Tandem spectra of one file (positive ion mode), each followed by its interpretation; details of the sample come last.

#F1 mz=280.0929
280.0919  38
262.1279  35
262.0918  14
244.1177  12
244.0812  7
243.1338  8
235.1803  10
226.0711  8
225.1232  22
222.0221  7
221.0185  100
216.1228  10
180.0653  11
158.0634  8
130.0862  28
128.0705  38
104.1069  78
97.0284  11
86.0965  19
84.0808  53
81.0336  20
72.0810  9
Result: Likely Glycero-3-phosphocholine, C[N+](C)(C)CCOP(=O)([O-])OCC(O)CO (C8H20NO6P, [M+Na]+). Class: Glycerophospholipids. It comes off at 0.3 min.
Peak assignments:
72.0810 = C4H10N+
81.0336 = C5H5O+ (C3H15NNaO5P lost)
84.0808 = C5H10N+ (C3H10NaO6P lost)
86.0965 = C5H12N+ (C3H8NaO6P lost)
97.0284 = C5H5O2+ (C3H15NNaO4P lost)
104.1069 = C5H14NO+ choline
128.0705 = C6H10NO2+ (C2H10NaO4P lost)
130.0862 = C6H12NO2+ (C2H8NaO4P lost)
221.0185 = C5H11NaO6P+ (C3H9N lost)
280.0919 = precursor
Candidates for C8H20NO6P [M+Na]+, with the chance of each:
Glycero-3-phosphocholine, C[N+](C)(C)CCOP(=O)([O-])OCC(O)CO, p=79%
other, p=21%

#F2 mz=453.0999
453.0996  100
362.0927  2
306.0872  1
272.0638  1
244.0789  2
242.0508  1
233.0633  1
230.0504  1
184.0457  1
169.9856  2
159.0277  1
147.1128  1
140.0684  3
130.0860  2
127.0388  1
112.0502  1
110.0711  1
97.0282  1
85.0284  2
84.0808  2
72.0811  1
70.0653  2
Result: By mass alone: 147.1128 C6H15N2O2+, 112.0502 C4H6N3O+, 85.0284 C4H5O2+, 84.0808 C5H10N+, 72.0811 C4H10N+, 70.0653 C4H8N+. It comes off at 0.3 min.

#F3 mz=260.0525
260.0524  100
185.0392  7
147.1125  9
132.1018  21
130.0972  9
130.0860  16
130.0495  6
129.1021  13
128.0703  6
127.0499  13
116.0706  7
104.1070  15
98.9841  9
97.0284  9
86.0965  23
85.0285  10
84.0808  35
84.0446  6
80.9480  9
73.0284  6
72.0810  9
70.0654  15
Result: Ion formula probably C6H15NO8P+. The call may need more than this one scan. It comes off at 0.3 min.
Peak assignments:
70.0654 = C4H8N+ (C2H7O8P lost)
72.0810 = C4H10N+ (C2H5O8P lost)
73.0284 = C3H5O2+ (C3H10NO6P lost)
84.0446 = C4H6NO+ (C2H9O7P lost)
84.0808 = C5H10N+ (CH5O8P lost)
85.0285 = C4H5O2+ (C2H10NO6P lost)
86.0965 = C5H12N+ (CH3O8P lost)
97.0284 = C5H5O2+ (CH10NO6P lost)
98.9841 = H4O4P+ (C6H11NO4 lost)
104.1070 = C5H14NO+ (CHO7P lost)
116.0706 = C5H10NO2+ (CH5O6P lost)
128.0703 = C6H10NO2+ (H5O6P lost)
130.0495 = C5H8NO3+ (CH7O5P lost)
130.0860 = C6H12NO2+ (H3O6P lost)
260.0524 = precursor
Candidates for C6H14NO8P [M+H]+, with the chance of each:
glycero-3-phosphoserine, NC(COP(=O)(O)OCC(O)CO)C(=O)O, p=46%
other, p=54%

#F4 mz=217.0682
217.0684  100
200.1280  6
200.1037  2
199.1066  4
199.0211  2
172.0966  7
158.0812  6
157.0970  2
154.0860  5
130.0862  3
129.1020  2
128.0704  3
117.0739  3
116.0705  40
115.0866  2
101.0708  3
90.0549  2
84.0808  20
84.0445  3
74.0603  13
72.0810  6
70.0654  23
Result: By mass alone: 101.0708 C4H9N2O+, 84.0445 C4H6NO+, 74.0603 C3H8NO+, 70.0654 C4H8N+. It comes off at 0.3 min.

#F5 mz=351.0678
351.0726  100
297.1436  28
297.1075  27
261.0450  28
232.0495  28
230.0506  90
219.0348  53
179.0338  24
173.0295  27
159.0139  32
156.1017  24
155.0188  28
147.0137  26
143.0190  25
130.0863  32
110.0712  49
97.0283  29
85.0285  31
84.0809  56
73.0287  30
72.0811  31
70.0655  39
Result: By mass alone: 85.0285 C4H5O2+, 84.0809 C5H10N+, 73.0287 C3H5O2+, 72.0811 C4H10N+, 70.0655 C4H8N+. It comes off at 0.3 min.

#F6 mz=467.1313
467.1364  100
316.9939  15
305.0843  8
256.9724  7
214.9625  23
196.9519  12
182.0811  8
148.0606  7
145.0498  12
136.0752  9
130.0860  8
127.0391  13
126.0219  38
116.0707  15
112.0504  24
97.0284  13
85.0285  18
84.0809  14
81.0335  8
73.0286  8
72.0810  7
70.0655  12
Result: By mass alone: 116.0707 C5H10NO2+, 85.0285 C4H5O2+, 84.0809 C5H10N+, 73.0286 C3H5O2+, 72.0810 C4H10N+, 70.0655 C4H8N+. It comes off at 0.3 min.

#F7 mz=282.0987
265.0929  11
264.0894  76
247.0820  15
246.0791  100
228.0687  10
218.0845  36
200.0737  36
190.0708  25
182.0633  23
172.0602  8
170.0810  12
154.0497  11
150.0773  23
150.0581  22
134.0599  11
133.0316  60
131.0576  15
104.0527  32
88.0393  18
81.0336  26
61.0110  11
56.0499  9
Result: C10H20NO6S+; most likely C10H19NO6S as [M+H]+. No structure assigned. It comes off at 0.4 min.
Peak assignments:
56.0499 = C3H6N+
61.0110 = C2H5S+
81.0336 = C5H5O+
88.0393 = C3H6NO2+ (C7H14O4S lost)
104.0527 = C4H10NS+ (C6H10O6 lost)
133.0316 = C5H9O2S+ (C5H11NO4 lost)
134.0599 = C8H8NO+ (C2H12O5S lost)
150.0581 = C5H12NO2S+ (C5H8O4 lost)
154.0497 = C7H8NO3+ (C3H12O3S lost)
170.0810 = C8H12NO3+ (C2H8O3S lost)
172.0602 = C7H10NO4+ (C3H10O2S lost)
182.0633 = C9H12NOS+ (CH8O5 lost)
190.0708 = C7H12NO5+ (C3H8OS lost)
200.0737 = C9H14NO2S+ (CH6O4 lost)
218.0845 = C9H16NO3S+ (CH2O2 + H2O lost)
228.0687 = C10H14NO3S+ (3 H2O lost)
246.0791 = C10H16NO4S+ (2 H2O lost)
264.0894 = C10H18NO5S+ (H2O lost)
Candidates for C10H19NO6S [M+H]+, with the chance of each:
CSCCC(NCC(=O)C(O)C(O)CO)C(=O)O, p=12%
other, p=88%

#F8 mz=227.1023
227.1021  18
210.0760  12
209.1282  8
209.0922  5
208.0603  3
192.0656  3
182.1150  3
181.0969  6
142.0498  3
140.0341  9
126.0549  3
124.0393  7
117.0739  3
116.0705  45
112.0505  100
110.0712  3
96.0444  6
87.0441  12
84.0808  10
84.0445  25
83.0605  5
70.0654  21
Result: C10H15N2O4+; most likely C10H14N2O4 as [M+H]+. No structure assigned. Class: Carboxylic acids and derivatives. It comes off at 0.4 min.
Peak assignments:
70.0654 = C4H8N+ (C6H7NO4 lost)
83.0605 = C4H7N2+ (C6H8O4 lost)
84.0445 = C4H6NO+ (C6H9NO3 lost)
84.0808 = C5H10N+ (C5H5NO4 lost)
87.0441 = C4H7O2+ (C6H8N2O2 lost)
96.0444 = C5H6NO+ (C5H9NO3 lost)
116.0705 = C5H10NO2+ (C5H5NO2 lost)
124.0393 = C6H6NO2+ (C4H9NO2 lost)
140.0341 = C6H6NO3+ (C4H9NO lost)
181.0969 = C9H13N2O2+ (CH2O2 lost)
209.0922 = C10H13N2O3+ (H2O lost)
210.0760 = C10H12NO4+ (NH3 lost)
227.1021 = precursor
Candidates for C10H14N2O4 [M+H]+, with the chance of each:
PyroGlu-Pro, O=C1CCC(C(=O)N2CCCC2C(=O)O)N1, p=28%
other, p=72%

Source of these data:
Sample origin: Mus musculus
MS platform: Q Exactive
Run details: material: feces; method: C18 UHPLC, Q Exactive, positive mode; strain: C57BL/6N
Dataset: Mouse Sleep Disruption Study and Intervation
